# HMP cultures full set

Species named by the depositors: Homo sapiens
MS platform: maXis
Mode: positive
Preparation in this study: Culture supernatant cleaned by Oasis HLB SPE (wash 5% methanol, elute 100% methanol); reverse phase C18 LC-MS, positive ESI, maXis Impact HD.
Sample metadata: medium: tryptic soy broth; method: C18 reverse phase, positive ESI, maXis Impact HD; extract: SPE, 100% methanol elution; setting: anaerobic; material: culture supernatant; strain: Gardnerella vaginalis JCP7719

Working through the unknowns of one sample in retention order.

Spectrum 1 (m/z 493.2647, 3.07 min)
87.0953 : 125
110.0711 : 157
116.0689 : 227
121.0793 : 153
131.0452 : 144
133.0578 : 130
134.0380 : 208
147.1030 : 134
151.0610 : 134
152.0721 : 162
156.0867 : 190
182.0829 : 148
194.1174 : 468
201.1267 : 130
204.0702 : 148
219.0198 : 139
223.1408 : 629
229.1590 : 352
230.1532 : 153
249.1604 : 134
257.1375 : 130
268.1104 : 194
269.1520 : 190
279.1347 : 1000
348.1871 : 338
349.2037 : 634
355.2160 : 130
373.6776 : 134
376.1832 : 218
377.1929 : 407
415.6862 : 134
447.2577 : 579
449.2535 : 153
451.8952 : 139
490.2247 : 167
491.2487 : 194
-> Ion C24H37N4O7+, likely [M+H]+ of C24H36N4O7; structure open. A better scan would help confirm this.
Peaks: m/z 110.0711 C5H8N3+ | m/z 131.0452 C4H7N2O3+ | m/z 147.1030 C10H13N+• | m/z 151.0610 C6H7N4O+ | m/z 182.0829 C12H10N2+• | m/z 194.1174 C11H16NO2+ | m/z 201.1267 C14H17O+ | m/z 229.1590 C16H21O+ | m/z 230.1532 C15H20NO+ | m/z 249.1604 C14H21N2O2+ | m/z 268.1104 C20H14N+ | m/z 269.1520 C18H21O2+ | m/z 279.1347 C14H19N2O4+ | m/z 349.2037 C21H25N4O+ | m/z 355.2160 C13H31N4O7+ | m/z 376.1832 C19H26N3O5+ | m/z 377.1929 C21H29O6+ | m/z 447.2577 C23H35N4O5+ | m/z 449.2535 C23H35N3O6+•

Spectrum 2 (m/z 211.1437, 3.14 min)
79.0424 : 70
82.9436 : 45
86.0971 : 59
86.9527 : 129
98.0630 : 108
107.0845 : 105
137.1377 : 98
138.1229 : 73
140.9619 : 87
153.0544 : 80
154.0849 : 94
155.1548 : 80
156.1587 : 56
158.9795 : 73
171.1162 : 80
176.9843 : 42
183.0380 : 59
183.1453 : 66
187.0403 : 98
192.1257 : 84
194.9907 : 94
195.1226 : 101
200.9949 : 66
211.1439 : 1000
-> Ion C11H19N2O2+, likely [M+H]+ of C11H18N2O2; structure open.

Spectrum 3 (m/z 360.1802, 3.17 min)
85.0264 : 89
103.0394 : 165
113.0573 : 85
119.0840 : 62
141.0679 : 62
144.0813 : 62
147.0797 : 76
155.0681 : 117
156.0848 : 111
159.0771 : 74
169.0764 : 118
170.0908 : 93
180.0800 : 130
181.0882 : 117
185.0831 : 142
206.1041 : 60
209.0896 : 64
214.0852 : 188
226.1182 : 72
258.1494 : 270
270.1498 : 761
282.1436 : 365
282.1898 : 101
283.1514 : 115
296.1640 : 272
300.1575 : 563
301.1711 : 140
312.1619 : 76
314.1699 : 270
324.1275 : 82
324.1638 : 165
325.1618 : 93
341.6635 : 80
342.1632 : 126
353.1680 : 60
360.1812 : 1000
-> Ion formula probably C20H26NO5+.
Peaks: m/z 103.0394 C4H7O3+ | m/z 119.0840 C9H11+ | m/z 144.0813 C10H10N+ | m/z 147.0797 C10H11O+ | m/z 180.0800 C13H10N+ | m/z 181.0882 C13H11N+• | m/z 185.0831 C12H11NO+• | m/z 214.0852 C13H12NO2+ | m/z 258.1494 C16H20NO2+ | m/z 270.1498 C17H20NO2+ | m/z 282.1436 C15H22O5+• | m/z 283.1514 C15H23O5+ | m/z 296.1640 C19H22NO2+ | m/z 300.1575 C18H22NO3+ | m/z 360.1812 C20H26NO5+ precursor

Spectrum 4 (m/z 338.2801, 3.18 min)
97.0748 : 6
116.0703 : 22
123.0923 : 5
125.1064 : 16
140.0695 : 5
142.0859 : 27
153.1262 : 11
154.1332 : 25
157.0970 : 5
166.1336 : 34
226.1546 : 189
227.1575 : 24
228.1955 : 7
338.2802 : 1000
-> Ion formula probably C19H36N3O2+.
Peaks: m/z 116.0703 C5H10NO2+ | m/z 125.1064 C7H13N2+ | m/z 142.0859 C7H12NO2+ | m/z 153.1262 C10H17O+ | m/z 154.1332 C8H16N3+ | m/z 166.1336 C9H16N3+ | m/z 226.1546 C11H20N3O2+ | m/z 338.2802 C19H36N3O2+ precursor

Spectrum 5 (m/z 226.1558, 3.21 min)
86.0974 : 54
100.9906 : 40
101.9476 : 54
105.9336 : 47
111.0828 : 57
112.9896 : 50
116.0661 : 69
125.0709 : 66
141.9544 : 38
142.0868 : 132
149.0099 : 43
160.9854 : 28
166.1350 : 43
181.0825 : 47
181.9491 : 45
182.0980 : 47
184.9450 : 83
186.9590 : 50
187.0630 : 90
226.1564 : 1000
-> Precursor loses C2H4O2 to 166.1350. Fragments with one fitting formula: 142.0868 C7H12NO2+, 86.0974 C5H12N+. Commonly read as 86.0974 (leucine or isoleucine immonium), though other structures fit. No formula scored well. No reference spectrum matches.

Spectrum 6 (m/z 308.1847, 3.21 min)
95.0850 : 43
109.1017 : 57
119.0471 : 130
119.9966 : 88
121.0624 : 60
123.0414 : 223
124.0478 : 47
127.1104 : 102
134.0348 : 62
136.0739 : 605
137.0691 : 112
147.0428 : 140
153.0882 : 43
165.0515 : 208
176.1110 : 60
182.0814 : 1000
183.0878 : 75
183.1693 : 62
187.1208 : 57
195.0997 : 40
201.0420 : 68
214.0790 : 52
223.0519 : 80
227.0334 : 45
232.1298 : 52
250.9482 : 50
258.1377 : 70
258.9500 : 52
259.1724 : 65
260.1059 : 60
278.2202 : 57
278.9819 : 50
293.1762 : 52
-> Composition C17H26NO4+; not identified further. A better scan would help confirm this.

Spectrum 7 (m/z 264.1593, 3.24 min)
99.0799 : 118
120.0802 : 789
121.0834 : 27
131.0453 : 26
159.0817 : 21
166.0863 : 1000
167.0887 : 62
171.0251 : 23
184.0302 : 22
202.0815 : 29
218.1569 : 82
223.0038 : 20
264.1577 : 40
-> Ion C15H22NO3+, likely [M+H]+ of C15H21NO3; structure open. Class: Carboxylic acids and derivatives. A better scan would help confirm this.
Peaks: m/z 99.0799 C6H11O+ | m/z 120.0802 C8H10N+ | m/z 166.0863 C9H12NO2+ | m/z 264.1577 C15H22NO3+ precursor
Chance of each structure for C15H21NO3 [M+H]+: Phe-C6:0, CCCCCC(=O)NC(Cc1ccccc1)C(=O)O, p=0.19 | 2-(4-methylpentanoylamino)-3-phenylpropanoic acid, CC(C)CCC(=O)NC(Cc1ccccc1)C(=O)O, p=0.12 | none of these, p=0.69

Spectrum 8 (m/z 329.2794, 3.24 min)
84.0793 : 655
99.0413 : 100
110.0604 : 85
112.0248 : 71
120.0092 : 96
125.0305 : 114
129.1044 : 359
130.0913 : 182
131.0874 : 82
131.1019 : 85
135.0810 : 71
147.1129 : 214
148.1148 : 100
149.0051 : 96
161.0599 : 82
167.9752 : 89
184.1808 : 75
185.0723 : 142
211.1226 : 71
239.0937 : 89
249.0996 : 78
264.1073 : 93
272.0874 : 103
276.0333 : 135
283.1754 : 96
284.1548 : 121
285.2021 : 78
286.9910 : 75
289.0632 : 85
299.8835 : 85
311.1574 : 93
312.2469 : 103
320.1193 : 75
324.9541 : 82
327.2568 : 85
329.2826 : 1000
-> Fragments with one fitting formula: 110.0604 C6H8NO+, 84.0793 C5H10N+. Commonly read as 84.0793 (lysine or pipecolate immonium), though other structures fit. No formula scored well. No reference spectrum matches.

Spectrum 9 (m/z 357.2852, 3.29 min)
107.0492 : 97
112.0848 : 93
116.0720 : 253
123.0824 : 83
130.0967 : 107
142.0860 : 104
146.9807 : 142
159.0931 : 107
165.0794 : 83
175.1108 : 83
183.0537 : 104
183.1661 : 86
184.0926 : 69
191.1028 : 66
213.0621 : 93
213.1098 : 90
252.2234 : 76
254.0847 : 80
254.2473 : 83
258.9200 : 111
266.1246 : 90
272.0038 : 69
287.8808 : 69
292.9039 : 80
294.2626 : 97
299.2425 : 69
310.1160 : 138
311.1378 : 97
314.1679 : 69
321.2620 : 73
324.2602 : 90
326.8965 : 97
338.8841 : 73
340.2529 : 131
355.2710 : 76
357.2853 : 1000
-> Composition C18H37N4O3+; not identified further. A better scan would help confirm this.

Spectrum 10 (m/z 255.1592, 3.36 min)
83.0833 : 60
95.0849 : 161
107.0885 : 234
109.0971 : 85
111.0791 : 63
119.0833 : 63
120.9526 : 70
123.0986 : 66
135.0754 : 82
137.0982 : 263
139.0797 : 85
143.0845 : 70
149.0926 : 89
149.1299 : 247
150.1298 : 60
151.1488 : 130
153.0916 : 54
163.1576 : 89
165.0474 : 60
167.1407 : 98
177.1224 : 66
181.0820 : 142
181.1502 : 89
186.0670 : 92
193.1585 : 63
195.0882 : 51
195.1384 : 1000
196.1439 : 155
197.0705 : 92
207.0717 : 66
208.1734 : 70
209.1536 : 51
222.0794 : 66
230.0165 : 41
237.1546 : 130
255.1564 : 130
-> Ion C14H23O4+, likely [M+H]+ of C14H22O4; structure open.
Peaks: m/z 95.0849 C7H11+ | m/z 111.0791 C7H11O+ | m/z 143.0845 C11H11+ | m/z 151.1488 C11H19+ | m/z 153.0916 C9H13O2+ | m/z 193.1585 C13H21O+ | m/z 195.1384 C12H19O2+ | m/z 209.1536 C13H21O2+ | m/z 255.1564 C14H23O4+ precursor
Chance of each structure for C14H22O4 [M+H]+: CC(=O)OC1CCCC1(C(=O)O)C1(C)CCCC1, p=0.14 | Pestalolide B, C=C1C(=O)OC(C(=O)OC)C1CCCCCCC, p=0.05 | none of these, p=0.81

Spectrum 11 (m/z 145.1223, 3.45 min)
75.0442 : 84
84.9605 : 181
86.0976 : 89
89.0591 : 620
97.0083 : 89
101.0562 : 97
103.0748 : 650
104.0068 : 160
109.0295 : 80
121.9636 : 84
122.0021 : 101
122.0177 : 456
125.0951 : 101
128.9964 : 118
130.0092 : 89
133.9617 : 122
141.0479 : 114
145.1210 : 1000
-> Precursor loses C3H6 to 103.0748, C4H8 to 89.0591. Fragments with one fitting formula: 89.0591 C4H9O2+, 75.0442 C3H7O2+. Commonly read as 89.0591 (polyethylene glycol unit), though other structures fit. No formula scored well. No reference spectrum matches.

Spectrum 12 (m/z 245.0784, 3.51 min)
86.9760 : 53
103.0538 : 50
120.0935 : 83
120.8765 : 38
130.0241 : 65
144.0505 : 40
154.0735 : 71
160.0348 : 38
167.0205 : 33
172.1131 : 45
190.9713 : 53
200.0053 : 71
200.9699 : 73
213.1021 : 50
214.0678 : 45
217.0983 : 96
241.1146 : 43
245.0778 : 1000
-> Ion formula probably C12H14NaO4+. A better scan would help confirm this.

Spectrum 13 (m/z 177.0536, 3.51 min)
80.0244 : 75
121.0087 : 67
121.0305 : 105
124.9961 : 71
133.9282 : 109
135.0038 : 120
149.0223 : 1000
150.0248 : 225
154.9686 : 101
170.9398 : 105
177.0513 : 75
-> Composition C10H9O3+; not identified further. A better scan would help confirm this.
Peaks: m/z 149.0223 C8H5O3+
Chance of each structure for C10H10O4 [M+H-H2O]+: Monoethyl phthalate, CCOC(=O)c1ccccc1C(=O)O, p=0.32 | none of these, p=0.68

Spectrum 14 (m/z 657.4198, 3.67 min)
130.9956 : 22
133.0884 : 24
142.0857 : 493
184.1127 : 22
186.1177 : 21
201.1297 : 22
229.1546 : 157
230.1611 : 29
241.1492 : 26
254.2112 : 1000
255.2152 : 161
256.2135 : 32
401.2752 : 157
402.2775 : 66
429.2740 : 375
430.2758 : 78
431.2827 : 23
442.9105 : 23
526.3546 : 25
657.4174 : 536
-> Ion formula probably C36H57N4O7+.
Peaks: m/z 142.0857 C7H12NO2+ | m/z 229.1546 C11H21N2O3+ | m/z 254.2112 C15H28NO2+ | m/z 401.2752 C19H37N4O5+ | m/z 429.2740 C25H37N2O4+ | m/z 657.4174 C36H57N4O7+ precursor

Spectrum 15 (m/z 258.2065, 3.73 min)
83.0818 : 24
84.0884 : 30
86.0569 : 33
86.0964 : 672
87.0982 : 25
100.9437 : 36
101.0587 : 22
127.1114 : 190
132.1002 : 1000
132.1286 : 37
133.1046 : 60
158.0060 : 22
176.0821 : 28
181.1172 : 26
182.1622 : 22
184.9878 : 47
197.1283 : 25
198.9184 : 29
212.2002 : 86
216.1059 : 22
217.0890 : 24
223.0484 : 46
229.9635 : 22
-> Composition C14H28NO3+; not identified further. A better scan would help confirm this. Some main peaks are unassigned, so the spectrum may be mixed.
